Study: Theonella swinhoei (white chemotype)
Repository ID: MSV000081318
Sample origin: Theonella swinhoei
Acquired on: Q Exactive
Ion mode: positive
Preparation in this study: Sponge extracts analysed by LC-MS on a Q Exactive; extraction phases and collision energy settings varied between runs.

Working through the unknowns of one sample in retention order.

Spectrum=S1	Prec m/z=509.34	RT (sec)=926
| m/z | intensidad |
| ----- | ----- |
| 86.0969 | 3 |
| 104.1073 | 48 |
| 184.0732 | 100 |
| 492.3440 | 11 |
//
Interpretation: Low-mass fragments fit 104.1073 C5H14NO+. Possible markers: 104.1073 (choline).

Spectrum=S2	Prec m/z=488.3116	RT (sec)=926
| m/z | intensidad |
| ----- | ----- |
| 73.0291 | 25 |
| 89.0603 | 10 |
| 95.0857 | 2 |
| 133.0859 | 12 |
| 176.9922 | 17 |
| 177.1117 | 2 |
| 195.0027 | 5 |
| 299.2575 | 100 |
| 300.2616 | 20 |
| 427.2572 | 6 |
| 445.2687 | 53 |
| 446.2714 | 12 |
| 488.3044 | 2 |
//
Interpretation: Low-mass fragments fit 89.0603 C4H9O2+, 73.0291 C3H5O2+.

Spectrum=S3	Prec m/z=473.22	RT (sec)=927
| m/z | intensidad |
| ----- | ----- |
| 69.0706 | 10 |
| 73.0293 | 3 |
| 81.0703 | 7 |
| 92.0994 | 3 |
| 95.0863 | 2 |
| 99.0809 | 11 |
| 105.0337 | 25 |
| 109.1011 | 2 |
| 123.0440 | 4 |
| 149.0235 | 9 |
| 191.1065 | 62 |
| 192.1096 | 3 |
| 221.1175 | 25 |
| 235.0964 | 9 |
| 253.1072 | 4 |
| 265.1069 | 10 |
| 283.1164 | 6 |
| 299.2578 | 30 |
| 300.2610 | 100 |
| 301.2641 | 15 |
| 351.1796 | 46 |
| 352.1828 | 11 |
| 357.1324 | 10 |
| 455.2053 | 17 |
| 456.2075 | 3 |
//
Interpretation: Low-mass fragments fit 99.0809 C6H11O+, 81.0703 C6H9+, 69.0706 C5H9+.

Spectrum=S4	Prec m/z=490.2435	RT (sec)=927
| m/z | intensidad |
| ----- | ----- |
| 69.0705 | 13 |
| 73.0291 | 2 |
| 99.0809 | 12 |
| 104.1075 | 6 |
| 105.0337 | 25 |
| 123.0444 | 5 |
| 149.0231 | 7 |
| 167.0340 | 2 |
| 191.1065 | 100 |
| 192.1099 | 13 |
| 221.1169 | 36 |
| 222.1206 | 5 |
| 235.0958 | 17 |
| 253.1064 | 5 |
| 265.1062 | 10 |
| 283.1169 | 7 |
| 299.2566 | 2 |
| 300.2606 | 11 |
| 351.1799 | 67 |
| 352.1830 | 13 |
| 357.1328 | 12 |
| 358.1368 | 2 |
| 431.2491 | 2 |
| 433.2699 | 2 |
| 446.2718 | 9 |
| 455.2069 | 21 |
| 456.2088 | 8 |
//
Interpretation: Low-mass fragments fit 123.0444 C7H7O2+, 104.1075 C5H14NO+, 99.0809 C6H11O+, 69.0705 C5H9+.

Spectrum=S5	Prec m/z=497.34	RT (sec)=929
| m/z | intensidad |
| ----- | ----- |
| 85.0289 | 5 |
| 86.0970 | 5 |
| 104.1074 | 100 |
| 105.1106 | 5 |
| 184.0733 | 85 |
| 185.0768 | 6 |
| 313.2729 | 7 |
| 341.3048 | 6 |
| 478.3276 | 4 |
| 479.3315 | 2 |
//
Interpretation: Low-mass fragments fit 104.1074 C5H14NO+, 86.0970 C5H12N+. Possible markers: 104.1074 (choline).

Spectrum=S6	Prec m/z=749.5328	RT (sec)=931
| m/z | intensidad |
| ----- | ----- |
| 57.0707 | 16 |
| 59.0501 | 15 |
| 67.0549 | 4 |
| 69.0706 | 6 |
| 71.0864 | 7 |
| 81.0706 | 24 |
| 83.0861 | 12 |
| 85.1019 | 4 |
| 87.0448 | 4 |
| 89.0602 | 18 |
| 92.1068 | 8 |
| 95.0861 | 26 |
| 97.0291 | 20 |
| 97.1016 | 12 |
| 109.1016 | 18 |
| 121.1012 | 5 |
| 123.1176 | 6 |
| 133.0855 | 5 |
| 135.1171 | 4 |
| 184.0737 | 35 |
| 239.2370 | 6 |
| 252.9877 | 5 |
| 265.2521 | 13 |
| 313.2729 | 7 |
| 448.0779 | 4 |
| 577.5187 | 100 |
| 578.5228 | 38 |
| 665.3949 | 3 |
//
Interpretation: Low-mass fragments fit 123.1176 C9H15+, 109.1016 C8H13+, 97.1016 C7H13+, 97.0291 C5H5O2+, 95.0861 C7H11+, 89.0602 C4H9O2+, 83.0861 C6H11+, 81.0706 C6H9+, 71.0864 C5H11+, 69.0706 C5H9+, 57.0707 C4H9+. Possible markers: 89.0602 (polyethylene glycol unit).

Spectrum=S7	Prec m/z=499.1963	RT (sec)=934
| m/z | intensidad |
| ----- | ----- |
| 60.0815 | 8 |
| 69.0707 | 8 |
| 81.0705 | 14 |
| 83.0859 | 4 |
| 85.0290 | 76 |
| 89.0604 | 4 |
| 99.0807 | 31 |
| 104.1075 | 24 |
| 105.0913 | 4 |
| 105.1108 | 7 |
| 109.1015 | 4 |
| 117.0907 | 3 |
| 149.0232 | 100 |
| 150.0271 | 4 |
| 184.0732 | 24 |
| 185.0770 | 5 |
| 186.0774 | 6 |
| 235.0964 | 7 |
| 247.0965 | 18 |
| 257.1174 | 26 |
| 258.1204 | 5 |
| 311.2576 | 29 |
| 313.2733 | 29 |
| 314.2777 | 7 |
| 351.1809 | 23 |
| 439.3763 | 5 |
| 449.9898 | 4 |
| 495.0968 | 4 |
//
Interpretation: Low-mass fragments fit 104.1075 C5H14NO+, 99.0807 C6H11O+, 85.0290 C4H5O2+, 81.0705 C6H9+, 69.0707 C5H9+, 60.0815 C3H10N+. Possible markers: 104.1075 (choline), 85.0290 (the acylcarnitine marker).

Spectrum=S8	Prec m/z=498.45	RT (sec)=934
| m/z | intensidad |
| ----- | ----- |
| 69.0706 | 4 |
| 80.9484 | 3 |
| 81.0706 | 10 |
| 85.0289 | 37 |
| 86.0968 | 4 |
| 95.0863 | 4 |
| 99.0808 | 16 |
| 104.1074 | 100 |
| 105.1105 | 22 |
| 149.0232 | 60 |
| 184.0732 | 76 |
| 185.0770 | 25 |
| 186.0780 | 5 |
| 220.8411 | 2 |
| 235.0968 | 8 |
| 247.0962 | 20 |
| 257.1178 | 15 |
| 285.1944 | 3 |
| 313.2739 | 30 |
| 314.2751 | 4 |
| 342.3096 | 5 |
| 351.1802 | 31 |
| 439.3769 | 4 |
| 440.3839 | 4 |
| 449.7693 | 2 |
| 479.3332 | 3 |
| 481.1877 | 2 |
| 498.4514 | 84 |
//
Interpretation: Low-mass fragments fit 104.1074 C5H14NO+, 99.0808 C6H11O+, 85.0289 C4H5O2+, 81.0706 C6H9+. Possible markers: 104.1074 (choline).

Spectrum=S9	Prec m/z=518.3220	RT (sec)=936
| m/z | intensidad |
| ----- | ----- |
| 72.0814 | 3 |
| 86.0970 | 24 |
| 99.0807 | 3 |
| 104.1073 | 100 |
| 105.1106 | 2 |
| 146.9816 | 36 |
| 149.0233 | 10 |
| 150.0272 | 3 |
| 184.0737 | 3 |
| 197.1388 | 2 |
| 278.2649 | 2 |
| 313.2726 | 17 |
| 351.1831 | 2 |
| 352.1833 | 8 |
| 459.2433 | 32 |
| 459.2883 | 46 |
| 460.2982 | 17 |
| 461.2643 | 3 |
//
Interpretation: Low-mass fragments fit 104.1073 C5H14NO+, 86.0970 C5H12N+. Possible markers: 104.1073 (choline). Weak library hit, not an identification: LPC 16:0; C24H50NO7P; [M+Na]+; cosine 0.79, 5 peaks.

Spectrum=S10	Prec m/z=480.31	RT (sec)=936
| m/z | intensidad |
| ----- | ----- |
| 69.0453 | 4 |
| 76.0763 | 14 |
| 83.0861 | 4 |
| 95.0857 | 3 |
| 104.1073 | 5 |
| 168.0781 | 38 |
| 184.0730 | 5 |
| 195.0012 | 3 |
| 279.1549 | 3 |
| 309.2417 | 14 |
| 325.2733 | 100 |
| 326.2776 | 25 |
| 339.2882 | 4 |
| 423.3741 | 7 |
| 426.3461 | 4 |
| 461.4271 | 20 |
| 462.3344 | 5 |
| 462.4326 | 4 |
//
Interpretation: Low-mass fragments fit 104.1073 C5H14NO+, 76.0763 C3H10NO+.

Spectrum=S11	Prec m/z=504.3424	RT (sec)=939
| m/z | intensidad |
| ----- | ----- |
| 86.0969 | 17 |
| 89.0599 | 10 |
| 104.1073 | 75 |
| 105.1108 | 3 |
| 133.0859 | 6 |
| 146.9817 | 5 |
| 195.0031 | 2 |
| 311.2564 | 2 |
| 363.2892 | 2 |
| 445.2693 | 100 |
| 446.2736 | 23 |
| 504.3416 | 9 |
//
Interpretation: Low-mass fragments fit 104.1073 C5H14NO+, 89.0599 C4H9O2+, 86.0969 C5H12N+. Possible markers: 104.1073 (choline), 86.0969 (leucine or isoleucine immonium).

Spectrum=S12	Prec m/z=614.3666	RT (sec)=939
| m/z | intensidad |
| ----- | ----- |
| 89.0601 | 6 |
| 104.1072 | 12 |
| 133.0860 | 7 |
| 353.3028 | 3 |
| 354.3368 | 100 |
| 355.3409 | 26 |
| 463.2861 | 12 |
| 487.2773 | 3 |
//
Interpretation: Low-mass fragments fit 104.1072 C5H14NO+, 89.0601 C4H9O2+.

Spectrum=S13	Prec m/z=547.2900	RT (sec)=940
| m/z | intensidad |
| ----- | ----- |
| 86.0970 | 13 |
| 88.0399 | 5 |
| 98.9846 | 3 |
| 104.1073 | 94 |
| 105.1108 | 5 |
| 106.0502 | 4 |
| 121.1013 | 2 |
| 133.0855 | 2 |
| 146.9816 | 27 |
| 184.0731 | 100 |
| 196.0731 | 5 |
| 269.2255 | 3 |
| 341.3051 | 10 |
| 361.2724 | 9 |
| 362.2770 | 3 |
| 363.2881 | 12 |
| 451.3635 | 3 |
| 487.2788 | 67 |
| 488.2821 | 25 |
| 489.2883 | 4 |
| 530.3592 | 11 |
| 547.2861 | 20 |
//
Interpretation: Low-mass fragments fit 104.1073 C5H14NO+, 86.0970 C5H12N+. Possible markers: 104.1073 (choline).

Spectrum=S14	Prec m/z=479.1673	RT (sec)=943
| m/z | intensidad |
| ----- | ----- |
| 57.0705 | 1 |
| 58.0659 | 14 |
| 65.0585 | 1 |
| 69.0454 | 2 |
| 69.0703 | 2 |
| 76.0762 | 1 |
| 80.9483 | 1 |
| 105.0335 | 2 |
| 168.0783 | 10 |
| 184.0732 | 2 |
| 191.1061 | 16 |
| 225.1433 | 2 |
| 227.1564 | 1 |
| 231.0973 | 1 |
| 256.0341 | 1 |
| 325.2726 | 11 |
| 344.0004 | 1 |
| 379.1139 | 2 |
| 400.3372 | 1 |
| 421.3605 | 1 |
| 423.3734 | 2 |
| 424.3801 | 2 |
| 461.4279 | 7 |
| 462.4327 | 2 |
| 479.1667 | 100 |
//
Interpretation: Low-mass fragments fit 76.0762 C3H10NO+, 69.0703 C5H9+, 69.0454 C3H5N2+, 58.0659 C3H8N+, 57.0705 C4H9+.

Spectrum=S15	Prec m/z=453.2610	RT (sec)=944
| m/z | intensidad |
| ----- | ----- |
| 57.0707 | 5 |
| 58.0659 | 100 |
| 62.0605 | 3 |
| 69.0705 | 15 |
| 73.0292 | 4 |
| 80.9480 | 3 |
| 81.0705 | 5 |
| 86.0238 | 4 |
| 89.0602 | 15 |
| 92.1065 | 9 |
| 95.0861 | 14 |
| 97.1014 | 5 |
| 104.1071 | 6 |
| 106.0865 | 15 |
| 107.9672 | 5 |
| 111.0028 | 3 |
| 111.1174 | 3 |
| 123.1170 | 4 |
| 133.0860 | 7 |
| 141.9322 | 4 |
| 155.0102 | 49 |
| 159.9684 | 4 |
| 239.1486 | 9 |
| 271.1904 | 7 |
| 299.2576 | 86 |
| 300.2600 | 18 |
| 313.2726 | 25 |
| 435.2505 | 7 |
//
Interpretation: Low-mass fragments fit 106.0865 C4H12NO2+, 104.1071 C5H14NO+, 97.1014 C7H13+, 95.0861 C7H11+, 89.0602 C4H9O2+, 81.0705 C6H9+, 69.0705 C5H9+, 58.0659 C3H8N+.

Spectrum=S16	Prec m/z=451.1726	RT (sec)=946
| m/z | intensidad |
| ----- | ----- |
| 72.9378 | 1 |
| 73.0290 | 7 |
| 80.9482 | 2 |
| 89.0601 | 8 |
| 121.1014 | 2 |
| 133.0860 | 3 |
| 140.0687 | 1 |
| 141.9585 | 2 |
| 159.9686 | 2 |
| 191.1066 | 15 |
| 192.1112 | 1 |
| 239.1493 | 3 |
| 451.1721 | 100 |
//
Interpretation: Low-mass fragments fit 121.1014 C9H13+, 89.0601 C4H9O2+, 73.0290 C3H5O2+. Possible markers: 89.0601 (polyethylene glycol unit).

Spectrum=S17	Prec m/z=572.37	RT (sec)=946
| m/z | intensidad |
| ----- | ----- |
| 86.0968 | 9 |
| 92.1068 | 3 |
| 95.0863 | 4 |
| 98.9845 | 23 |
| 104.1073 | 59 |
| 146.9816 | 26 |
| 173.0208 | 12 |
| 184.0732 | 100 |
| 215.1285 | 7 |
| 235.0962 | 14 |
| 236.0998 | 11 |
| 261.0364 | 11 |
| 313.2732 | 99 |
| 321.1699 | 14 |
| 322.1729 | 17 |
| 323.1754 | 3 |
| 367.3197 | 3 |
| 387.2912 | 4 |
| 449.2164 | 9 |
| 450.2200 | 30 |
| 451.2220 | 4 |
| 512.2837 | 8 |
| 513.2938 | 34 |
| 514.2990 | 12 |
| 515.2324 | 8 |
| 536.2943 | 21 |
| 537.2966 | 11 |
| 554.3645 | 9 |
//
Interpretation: Low-mass fragments fit 104.1073 C5H14NO+, 86.0968 C5H12N+. Possible markers: 104.1073 (choline).

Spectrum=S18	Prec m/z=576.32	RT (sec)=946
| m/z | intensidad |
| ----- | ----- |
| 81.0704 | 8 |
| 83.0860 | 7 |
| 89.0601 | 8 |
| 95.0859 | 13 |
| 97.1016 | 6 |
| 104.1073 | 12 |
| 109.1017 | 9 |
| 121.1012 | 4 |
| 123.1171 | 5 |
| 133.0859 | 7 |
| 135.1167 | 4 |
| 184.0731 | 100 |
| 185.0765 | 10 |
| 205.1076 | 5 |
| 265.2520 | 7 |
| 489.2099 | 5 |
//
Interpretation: Low-mass fragments fit 123.1171 C9H15+, 109.1017 C8H13+, 104.1073 C5H14NO+, 97.1016 C7H13+, 95.0859 C7H11+, 89.0601 C4H9O2+, 83.0860 C6H11+, 81.0704 C6H9+.

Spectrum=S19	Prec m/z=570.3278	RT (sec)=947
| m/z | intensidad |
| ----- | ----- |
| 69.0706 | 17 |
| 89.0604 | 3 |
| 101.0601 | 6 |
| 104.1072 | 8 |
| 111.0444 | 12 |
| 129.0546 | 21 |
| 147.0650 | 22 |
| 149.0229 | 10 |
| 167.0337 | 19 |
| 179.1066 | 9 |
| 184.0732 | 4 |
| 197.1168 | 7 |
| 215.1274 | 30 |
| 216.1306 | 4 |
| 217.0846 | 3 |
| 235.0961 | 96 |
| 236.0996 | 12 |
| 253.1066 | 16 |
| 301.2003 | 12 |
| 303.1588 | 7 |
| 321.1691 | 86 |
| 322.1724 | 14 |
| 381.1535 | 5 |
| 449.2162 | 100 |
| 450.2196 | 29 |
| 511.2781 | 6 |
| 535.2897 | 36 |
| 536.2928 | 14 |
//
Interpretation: Low-mass fragments fit 111.0444 C6H7O2+, 104.1072 C5H14NO+, 101.0601 C5H9O2+, 69.0706 C5H9+.
